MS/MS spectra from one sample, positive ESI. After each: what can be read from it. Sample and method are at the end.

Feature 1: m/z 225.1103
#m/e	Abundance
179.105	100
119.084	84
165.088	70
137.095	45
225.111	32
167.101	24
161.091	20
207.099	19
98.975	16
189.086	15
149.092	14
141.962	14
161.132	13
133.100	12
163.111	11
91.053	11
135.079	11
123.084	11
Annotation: Likely formula C12H16O4 ([M+H]+, ion C12H17O4+). Confidence 0.81. tR 162 s.
Peak assignments: 91.053 = C7H7+ loss of C5H10O4; 119.084 = C9H11+ loss of C3H6O4; 133.100 = C10H13+ loss of C2H4O4; 135.079 = C9H11O+ loss of C3H6O3; 137.095 = C9H13O+ loss of C3H4O3; 163.111 = C11H15O+ loss of CH2O3; 165.088 = C10H13O2+ loss of C2H4O2; 179.105 = C11H15O2+ loss of CH2O2; 207.099 = C12H15O3+ loss of H2O; 225.111 = C12H17O4+ (precursor)

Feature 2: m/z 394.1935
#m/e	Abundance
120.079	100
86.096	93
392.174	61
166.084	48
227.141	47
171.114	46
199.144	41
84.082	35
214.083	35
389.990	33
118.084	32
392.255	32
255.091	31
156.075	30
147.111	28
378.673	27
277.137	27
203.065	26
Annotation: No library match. No formula scored well. By mass alone: 118.084 C5H12NO2+, 86.096 C5H12N+. Possible markers: 86.096 (leucine or isoleucine immonium). tR 167 s.

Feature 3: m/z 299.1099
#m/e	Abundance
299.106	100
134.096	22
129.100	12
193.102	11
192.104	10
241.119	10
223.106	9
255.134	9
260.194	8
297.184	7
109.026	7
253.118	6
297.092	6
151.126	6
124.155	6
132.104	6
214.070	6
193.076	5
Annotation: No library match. No formula scored well. By mass alone: 134.096 C9H12N+. tR 167 s.

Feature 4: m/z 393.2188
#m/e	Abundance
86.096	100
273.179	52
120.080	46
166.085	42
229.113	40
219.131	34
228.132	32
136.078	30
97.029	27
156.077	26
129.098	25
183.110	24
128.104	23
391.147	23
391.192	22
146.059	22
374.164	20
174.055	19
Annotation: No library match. No formula scored well. By mass alone: 120.080 C8H10N+, 86.096 C5H12N+. Possible markers: 120.080 (phenylalanine immonium), 86.096 (leucine or isoleucine immonium). tR 165 s.

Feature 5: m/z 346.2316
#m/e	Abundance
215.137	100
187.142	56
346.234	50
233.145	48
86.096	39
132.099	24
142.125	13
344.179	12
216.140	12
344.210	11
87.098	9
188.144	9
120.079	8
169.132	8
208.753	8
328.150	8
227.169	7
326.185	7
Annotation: Likely formula C16H31N3O5 ([M+H]+, ion C16H32N3O5+). A better scan would help confirm this. Confidence 0.87. tR 161 s.
Peak assignments: 86.096 = C5H12N+; 120.079 = C8H10N+; 132.099 = C6H14NO2+; 169.132 = C9H17N2O+ loss of C7H15NO4; 187.142 = C9H19N2O2+ loss of C7H13NO3; 215.137 = C10H19N2O3+ loss of C6H13NO2; 346.234 = C16H32N3O5+ (precursor)

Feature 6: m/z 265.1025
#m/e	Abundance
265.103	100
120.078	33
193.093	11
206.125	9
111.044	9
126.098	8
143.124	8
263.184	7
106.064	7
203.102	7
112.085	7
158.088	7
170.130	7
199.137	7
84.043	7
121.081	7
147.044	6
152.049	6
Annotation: Composition C12H18NaO5+; not identified further. This ion alone may not settle the call. tR 163 s.

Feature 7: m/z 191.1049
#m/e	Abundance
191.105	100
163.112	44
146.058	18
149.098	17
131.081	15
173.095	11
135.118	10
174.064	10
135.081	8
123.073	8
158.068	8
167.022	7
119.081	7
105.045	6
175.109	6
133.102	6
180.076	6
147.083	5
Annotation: Best ion formula, uncertain: C12H15O2+. tR 158 s.

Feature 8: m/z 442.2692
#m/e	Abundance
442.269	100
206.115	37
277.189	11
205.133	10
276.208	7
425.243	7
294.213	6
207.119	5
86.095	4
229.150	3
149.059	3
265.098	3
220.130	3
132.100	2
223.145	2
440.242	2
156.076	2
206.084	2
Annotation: Likely formula C25H35N3O4 ([M+H]+, ion C25H36N3O4+). Confidence 0.83. tR 161 s.
Ranked candidates for C25H35N3O4 [M+H]+: 11% NCCCCN(CCCNC(=O)CCc1ccc(O)cc1)C(=O)CCc1ccc(O)cc1 (in silico); 5% O=C(CCc1ccc(O)cc1)NCCCCNCCCNC(=O)CCc1ccc(O)cc1 (in silico); 84% none of these
Peak assignments: 86.095 = C5H12N+; 132.100 = C6H14NO2+; 149.059 = C9H9O2+; 156.076 = C6H10N3O2+; 205.133 = C12H17N2O+; 206.115 = C12H16NO2+; 220.130 = C13H18NO2+; 223.145 = C17H19+; 277.189 = C16H25N2O2+ loss of C9H11NO2; 294.213 = C16H28N3O2+ loss of C9H8O2; 425.243 = C25H33N2O4+ loss of NH3; 442.269 = C25H36N3O4+ (precursor)

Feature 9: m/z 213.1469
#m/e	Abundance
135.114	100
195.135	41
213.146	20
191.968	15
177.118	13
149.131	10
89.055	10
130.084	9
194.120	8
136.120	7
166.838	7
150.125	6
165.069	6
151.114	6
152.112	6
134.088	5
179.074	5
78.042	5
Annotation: Likely formula C12H20O3 ([M+H]+, ion C12H21O3+). Confidence 0.84. tR 160 s.
Ranked candidates for C12H20O3 [M+H]+: 10% Dihydrojasmonic Acid, CCCCCC1C(=O)CCC1CC(=O)O; 7% (5-hydroxy-2-methyl-5-prop-1-en-2-ylcyclohexyl) acetate, C=C(C)C1(O)CCC(C)C(OC(C)=O)C1; 3% [1-(1-hydroxycyclopentyl)cyclopentyl] acetate, CC(=O)OC1(C2(O)CCCC2)CCCC1; 80% none of these
Peak assignments: 135.114 = C10H15+ loss of C2H6O3; 149.131 = C11H17+ loss of CH2O2 + H2O; 195.135 = C12H19O2+ loss of H2O; 213.146 = C12H21O3+ (precursor)

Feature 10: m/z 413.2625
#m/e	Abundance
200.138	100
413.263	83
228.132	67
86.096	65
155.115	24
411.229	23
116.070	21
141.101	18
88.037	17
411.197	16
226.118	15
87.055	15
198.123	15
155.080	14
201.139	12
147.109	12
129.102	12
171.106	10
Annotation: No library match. Tentative formulas, best first: C21H37N2O6+ 0.26. By mass alone: 116.070 C5H10NO2+, 88.037 C3H6NO2+, 87.055 C3H7N2O+, 86.096 C5H12N+. Possible markers: 86.096 (leucine or isoleucine immonium). tR 168 s.

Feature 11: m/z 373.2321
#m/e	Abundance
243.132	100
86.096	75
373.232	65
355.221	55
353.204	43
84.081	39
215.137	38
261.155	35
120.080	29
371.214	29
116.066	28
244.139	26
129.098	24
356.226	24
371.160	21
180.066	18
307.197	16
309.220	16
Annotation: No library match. Tentative formulas, best first: C18H33N2O6+ 0.58. Top candidate: [M+H]+ of C18H32N2O6. Assuming C18H33N2O6+: fragment formulas: 355.221 C18H31N2O5+, 307.197 C17H27N2O3+, 243.132 C11H19N2O4+, 215.137 C10H19N2O3+, 120.080 C8H10N+, 86.096 C5H12N+, 84.081 C5H10N+. Precursor loses H2O to 355.221. tR 167 s.

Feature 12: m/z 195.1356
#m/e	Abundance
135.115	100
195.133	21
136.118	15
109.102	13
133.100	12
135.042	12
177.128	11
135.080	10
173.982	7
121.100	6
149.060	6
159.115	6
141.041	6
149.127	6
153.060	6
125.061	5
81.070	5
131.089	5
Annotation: Composition C12H19O2+; not identified further. A better scan would help confirm this. Confidence 0.92. tR 159 s.
Ranked candidates for C12H18O2 [M+H]+: 20% C=C(C)C1CC=C(C)C(OC(C)=O)C1; 4% methyl 6-methylidenebicyclo[3.2.2]nonane-1-carboxylate, C=C1CC2(C(=O)OC)CCCC1CC2; 3% (2,6-dimethyl-6-bicyclo[3.1.1]hept-2-enyl)methyl acetate, CC(=O)OCC1(C)C2CC=C(C)C1C2; 73% none of these
Peak assignments: 81.070 = C6H9+ loss of C6H10O2; 121.100 = C9H13+ loss of C3H6O2; 133.100 = C10H13+ loss of C2H6O2; 135.080 = C9H11O+ loss of C3H8O; 135.115 = C10H15+ loss of C2H4O2; 159.115 = C12H15+ loss of 2 H2O

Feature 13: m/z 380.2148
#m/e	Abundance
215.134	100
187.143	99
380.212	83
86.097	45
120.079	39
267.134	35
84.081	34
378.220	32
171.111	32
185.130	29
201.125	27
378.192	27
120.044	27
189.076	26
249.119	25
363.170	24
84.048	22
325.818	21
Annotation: Likely formula C19H29N3O5 ([M+H]+, ion C19H30N3O5+). A better scan would help confirm this. Confidence 0.73. tR 168 s.
Ranked candidates for C19H29N3O5 [M+H]+: 11% Thr-Ile-Phe, CCC(C)C(NC(=O)C(N)C(C)O)C(=O)NC(Cc1ccccc1)C(=O)O; 6% Thr-Leu-Phe, CC(C)CC(NC(=O)C(N)C(C)O)C(=O)NC(Cc1ccccc1)C(=O)O; 4% Leu-Thr-Phe, CC(C)CC(N)C(=O)NC(C(=O)NC(Cc1ccccc1)C(=O)O)C(C)O; 79% none of these
Peak assignments: 84.081 = C5H10N+; 120.044 = C7H6NO+; 120.079 = C8H10N+; 171.111 = C8H15N2O2+; 185.130 = C14H17+ loss of C5H13N3O5; 187.143 = C9H19N2O2+ loss of C10H11NO3; 201.125 = C14H17O+ loss of C5H13N3O4; 380.212 = C19H30N3O5+ (precursor)

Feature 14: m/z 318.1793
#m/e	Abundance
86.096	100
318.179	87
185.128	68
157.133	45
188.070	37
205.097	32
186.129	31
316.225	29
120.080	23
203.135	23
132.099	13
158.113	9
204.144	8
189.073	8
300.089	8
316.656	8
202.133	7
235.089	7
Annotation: Likely Leu-Trp, CC(C)CC(N)C(=O)NC(Cc1c[nH]c2ccccc12)C(=O)O or a close isomer (C17H23N3O3, [M+H]+). Likely class: Carboxylic acids and derivatives. Confidence 0.75. tR 159 s.
Ranked candidates for C17H23N3O3 [M+H]+: 30% H-ile-trp-oh, CCC(C)C(N)C(=O)NC(Cc1c[nH]c2ccccc12)C(=O)O; 5% Leu-Trp, CC(C)CC(N)C(=O)NC(Cc1c[nH]c2ccccc12)C(=O)O; 65% none of these
Peak assignments: 86.096 = C5H12N+; 120.080 = C8H10N+ loss of C9H14N2O3; 157.133 = C8H17N2O+ loss of C9H7NO2; 185.128 = C9H17N2O2+ loss of C8H7NO; 188.070 = C11H10NO2+ loss of C6H14N2O; 202.133 = C12H16N3+ loss of C5H8O3; 205.097 = C11H13N2O2+ loss of C6H11NO; 318.179 = C17H24N3O3+ (precursor)

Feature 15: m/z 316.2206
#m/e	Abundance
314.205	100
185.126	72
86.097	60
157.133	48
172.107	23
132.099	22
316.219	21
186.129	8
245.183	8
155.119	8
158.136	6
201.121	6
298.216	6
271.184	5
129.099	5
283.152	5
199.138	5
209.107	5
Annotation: Likely formula C15H29N3O4 ([M+H]+, ion C15H30N3O4+). Confidence 0.94. tR 163 s.
Ranked candidates for C15H29N3O4 [M+H]+: 6% Ala-Leu-Leu, CC(C)CC(NC(=O)C(CC(C)C)NC(=O)C(C)N)C(=O)O; 4% Ala-Ile-Ile, CCC(C)C(NC(=O)C(NC(=O)C(C)N)C(C)CC)C(=O)O; 3% Ala-Leu-Ile, CCC(C)C(NC(=O)C(CC(C)C)NC(=O)C(C)N)C(=O)O; 3% Ala-Ile-Leu, CCC(C)C(NC(=O)C(C)N)C(=O)NC(CC(C)C)C(=O)O; 84% none of these
Peak assignments: 86.097 = C5H12N+; 157.133 = C8H17N2O+ loss of C7H13NO3; 172.107 = C7H14N3O2+ loss of C8H16O2; 185.126 = C9H17N2O2+ loss of C6H13NO2; 201.121 = C9H17N2O3+ loss of C6H13NO; 245.183 = C12H25N2O3+ loss of C3H5NO; 316.219 = C15H30N3O4+ (precursor)

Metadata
Organism: Mus musculus
Instrument: maXis
Preparation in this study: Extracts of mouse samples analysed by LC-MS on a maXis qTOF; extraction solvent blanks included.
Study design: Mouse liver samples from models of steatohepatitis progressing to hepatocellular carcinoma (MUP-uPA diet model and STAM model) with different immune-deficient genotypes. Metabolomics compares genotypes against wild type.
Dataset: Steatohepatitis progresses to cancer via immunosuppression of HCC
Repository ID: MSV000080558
